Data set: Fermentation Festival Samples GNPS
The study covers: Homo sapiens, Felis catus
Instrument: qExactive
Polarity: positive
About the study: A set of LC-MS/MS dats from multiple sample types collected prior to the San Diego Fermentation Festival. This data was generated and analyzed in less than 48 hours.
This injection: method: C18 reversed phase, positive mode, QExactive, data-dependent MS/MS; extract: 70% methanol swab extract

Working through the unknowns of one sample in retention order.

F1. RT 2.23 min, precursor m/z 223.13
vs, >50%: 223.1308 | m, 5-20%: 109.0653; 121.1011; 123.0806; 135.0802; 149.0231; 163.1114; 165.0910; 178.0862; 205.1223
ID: No confident match or formula.

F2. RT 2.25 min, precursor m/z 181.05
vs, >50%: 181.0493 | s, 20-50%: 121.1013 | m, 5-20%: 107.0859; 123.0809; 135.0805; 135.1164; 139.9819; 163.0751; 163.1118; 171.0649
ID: Unknown.

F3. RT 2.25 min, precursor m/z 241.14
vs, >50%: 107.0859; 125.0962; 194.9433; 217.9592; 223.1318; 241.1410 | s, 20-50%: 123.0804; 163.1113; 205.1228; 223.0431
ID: Unassigned.

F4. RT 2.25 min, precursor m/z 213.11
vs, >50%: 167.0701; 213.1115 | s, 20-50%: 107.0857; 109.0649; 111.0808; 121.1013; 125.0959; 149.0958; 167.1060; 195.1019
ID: Unknown.

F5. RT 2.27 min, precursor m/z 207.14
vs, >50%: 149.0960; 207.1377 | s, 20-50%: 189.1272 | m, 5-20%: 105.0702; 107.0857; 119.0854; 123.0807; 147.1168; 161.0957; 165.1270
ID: Low-mass fragments fit 123.0807 C8H11O+, 107.0857 C8H11+, 105.0702 C8H9+.

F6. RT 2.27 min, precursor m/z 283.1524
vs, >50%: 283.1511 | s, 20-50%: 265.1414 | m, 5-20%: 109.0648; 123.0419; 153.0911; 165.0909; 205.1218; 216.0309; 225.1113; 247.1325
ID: Low-mass fragments fit 109.0648 C7H9O+.

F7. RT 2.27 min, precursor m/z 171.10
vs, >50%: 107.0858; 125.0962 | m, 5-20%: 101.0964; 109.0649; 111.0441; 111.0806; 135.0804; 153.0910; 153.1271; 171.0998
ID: Low-mass fragments fit 125.0962 C8H13O+, 111.0806 C7H11O+, 111.0441 C6H7O2+, 109.0649 C7H9O+, 107.0858 C8H11+, 101.0964 C6H13O+.

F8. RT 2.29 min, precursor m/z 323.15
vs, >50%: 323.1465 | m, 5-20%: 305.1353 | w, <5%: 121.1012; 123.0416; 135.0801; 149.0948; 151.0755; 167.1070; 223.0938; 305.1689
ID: Low-mass fragments fit 121.1012 C9H13+.

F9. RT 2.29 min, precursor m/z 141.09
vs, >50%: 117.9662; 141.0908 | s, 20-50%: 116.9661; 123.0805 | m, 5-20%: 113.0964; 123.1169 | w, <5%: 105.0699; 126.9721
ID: Low-mass fragments fit 123.0805 C8H11O+, 113.0964 C7H13O+.

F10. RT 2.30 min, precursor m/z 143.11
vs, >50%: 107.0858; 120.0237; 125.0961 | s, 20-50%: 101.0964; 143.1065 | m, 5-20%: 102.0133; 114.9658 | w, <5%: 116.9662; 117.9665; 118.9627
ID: Not annotated.

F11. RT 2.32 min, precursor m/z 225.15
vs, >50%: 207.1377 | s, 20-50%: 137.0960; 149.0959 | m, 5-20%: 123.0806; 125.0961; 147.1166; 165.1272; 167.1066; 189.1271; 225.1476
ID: Low-mass fragments fit 147.1166 C11H15+, 125.0961 C8H13O+, 123.0806 C8H11O+.

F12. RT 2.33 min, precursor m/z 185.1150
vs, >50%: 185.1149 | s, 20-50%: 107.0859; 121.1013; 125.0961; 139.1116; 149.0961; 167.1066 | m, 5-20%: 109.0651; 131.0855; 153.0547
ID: Low-mass fragments fit 109.0651 C7H9O+.

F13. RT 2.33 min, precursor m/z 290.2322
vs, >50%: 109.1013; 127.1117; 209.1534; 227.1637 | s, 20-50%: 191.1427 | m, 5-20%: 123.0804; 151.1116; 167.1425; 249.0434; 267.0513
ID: Low-mass fragments fit 127.1117 C8H15O+.

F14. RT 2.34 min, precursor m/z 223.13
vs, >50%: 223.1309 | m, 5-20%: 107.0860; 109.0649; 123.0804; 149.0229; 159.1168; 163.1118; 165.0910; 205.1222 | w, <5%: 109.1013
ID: Low-mass fragments fit 109.1013 C8H13+.

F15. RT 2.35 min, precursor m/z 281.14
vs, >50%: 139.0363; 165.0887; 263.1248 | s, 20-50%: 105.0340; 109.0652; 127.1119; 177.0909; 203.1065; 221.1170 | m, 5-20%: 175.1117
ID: Low-mass fragments fit 127.1119 C8H15O+, 109.0652 C7H9O+.

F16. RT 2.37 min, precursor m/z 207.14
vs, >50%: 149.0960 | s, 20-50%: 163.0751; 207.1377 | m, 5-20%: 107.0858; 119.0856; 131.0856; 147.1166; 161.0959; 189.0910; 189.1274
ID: Low-mass fragments fit 119.0856 C9H11+, 107.0858 C8H11+.

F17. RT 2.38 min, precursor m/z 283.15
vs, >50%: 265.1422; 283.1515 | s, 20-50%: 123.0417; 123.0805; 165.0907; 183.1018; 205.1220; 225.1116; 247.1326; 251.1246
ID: No annotation.

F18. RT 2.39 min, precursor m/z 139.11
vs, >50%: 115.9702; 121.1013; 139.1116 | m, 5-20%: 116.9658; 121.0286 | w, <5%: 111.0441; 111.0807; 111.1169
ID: Low-mass fragments fit 121.1013 C9H13+, 111.1169 C8H15+.

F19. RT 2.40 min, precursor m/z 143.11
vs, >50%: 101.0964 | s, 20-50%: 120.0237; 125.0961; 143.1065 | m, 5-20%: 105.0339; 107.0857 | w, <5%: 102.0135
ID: Unassigned.

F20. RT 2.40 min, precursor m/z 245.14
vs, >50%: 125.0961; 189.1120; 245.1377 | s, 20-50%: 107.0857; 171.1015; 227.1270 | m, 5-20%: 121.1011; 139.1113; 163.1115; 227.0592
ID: Low-mass fragments fit 125.0961 C8H13O+, 121.1011 C9H13+, 107.0857 C8H11+.

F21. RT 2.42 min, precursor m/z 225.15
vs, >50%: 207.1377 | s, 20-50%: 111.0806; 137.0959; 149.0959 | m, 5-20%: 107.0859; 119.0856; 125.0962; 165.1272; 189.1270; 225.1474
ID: Low-mass fragments fit 125.0962 C8H13O+, 119.0856 C9H11+, 111.0806 C7H11O+, 107.0859 C8H11+.

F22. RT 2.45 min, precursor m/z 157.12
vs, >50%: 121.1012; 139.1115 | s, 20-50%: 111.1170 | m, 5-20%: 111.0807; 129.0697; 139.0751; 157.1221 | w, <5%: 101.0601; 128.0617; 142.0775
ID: Low-mass fragments fit 111.0807 C7H11O+.

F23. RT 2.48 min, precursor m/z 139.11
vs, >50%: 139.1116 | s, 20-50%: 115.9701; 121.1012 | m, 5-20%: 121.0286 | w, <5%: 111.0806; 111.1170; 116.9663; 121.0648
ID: Low-mass fragments fit 121.1012 C9H13+, 111.1170 C8H15+.

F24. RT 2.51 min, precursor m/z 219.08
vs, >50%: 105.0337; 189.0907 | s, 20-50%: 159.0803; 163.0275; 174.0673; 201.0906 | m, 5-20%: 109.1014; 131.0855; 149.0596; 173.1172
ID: Low-mass fragments fit 131.0855 C10H11+, 109.1014 C8H13+.

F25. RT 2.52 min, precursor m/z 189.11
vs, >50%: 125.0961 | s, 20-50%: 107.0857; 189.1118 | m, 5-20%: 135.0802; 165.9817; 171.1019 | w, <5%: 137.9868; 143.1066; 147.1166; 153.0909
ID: Not annotated.

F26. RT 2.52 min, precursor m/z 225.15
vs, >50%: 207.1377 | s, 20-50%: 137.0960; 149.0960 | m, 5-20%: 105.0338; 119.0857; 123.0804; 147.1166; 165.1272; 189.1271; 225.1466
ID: Low-mass fragments fit 147.1166 C11H15+, 123.0804 C8H11O+, 119.0857 C9H11+.

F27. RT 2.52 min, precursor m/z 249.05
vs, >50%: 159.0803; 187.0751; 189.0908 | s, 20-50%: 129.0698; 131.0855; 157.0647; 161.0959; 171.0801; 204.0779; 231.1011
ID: No annotation.

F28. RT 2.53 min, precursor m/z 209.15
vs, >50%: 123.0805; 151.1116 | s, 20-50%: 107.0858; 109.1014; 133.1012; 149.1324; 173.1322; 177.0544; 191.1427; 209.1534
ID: Not annotated.

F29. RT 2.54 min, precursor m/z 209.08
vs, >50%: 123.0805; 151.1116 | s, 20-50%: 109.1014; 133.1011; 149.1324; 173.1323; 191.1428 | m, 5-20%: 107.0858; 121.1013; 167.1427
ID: Low-mass fragments fit 133.1011 C10H13+, 123.0805 C8H11O+, 121.1013 C9H13+, 109.1014 C8H13+, 107.0858 C8H11+.

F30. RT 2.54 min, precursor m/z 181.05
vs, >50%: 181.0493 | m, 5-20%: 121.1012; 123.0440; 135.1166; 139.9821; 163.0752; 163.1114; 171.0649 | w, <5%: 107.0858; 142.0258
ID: Low-mass fragments fit 123.0440 C7H7O2+.

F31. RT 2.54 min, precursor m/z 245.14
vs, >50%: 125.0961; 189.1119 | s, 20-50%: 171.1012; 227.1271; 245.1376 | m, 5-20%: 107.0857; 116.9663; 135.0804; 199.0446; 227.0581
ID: Low-mass fragments fit 125.0961 C8H13O+, 107.0857 C8H11+.

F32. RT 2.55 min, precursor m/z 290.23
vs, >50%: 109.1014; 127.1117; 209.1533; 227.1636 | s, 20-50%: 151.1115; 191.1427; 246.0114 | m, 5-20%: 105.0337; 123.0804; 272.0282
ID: Not annotated.

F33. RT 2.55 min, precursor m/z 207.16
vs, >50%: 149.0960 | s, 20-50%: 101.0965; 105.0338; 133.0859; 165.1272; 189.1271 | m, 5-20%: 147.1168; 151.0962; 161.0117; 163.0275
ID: Low-mass fragments fit 147.1168 C11H15+, 133.0859 C6H13O3+, 101.0965 C6H13O+.

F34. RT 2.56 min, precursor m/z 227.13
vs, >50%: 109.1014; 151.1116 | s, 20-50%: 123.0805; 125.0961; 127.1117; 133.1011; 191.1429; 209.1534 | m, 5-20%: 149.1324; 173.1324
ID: Low-mass fragments fit 173.1324 C13H17+, 149.1324 C11H17+, 133.1011 C10H13+, 109.1014 C8H13+.
